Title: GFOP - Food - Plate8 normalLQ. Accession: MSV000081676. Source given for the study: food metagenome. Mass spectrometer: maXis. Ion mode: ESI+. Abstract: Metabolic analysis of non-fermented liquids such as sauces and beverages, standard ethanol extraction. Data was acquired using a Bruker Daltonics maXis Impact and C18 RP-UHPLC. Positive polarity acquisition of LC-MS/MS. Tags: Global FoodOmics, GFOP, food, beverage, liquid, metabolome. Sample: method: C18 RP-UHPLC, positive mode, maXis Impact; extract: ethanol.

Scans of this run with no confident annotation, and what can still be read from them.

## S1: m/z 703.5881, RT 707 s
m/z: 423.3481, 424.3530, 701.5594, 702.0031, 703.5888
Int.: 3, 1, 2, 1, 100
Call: Ion formula probably C44H79O6+.

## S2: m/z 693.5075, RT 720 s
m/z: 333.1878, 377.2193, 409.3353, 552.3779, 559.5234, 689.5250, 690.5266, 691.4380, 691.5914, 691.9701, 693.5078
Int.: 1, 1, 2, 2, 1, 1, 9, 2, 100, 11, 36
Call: Likely inorganic or metal-containing ion.

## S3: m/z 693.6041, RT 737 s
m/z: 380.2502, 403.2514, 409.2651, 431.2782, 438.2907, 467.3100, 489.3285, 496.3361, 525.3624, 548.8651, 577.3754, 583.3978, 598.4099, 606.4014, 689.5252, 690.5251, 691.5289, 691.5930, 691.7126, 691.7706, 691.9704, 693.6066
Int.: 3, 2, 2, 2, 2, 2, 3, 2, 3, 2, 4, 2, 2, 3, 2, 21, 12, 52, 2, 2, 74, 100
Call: Likely inorganic or metal-containing ion.

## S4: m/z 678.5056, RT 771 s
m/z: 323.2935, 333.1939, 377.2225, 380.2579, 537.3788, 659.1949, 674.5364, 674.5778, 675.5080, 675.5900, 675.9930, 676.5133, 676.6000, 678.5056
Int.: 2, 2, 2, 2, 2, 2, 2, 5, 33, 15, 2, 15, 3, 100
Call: Likely inorganic or metal-containing ion.
